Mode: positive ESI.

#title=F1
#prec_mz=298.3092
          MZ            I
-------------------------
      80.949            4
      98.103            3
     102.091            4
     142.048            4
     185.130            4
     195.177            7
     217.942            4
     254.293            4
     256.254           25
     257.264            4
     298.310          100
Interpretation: Composition C19H40NO+; not identified further. A better scan would help confirm this. RT 468 s.

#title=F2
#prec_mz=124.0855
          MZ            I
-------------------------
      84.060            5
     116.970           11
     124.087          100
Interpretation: Composition C6H10N3+; not identified further. A better scan would help confirm this. RT 468 s.

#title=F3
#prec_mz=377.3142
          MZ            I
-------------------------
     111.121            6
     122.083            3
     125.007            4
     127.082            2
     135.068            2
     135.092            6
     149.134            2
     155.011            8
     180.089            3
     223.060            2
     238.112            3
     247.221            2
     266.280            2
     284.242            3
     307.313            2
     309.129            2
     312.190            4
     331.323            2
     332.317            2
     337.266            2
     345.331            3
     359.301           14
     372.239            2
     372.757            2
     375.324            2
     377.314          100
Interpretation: Losses from the precursor: H2O to 359.301. Low-mass fragments fit 149.134 C11H17+. No confident formula. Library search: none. RT 467 s.

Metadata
Organism or sample type: Homo sapiens
MS platform: impact
Sample: extract: ethanol-water (9:1); time: day 6; method: C18 reverse phase, ESI positive, Maxis Impact HD; material: feces; clinical group: healthy
Dataset: Malawi Legume Study
Keywords: Stool, metabolomics
Accession: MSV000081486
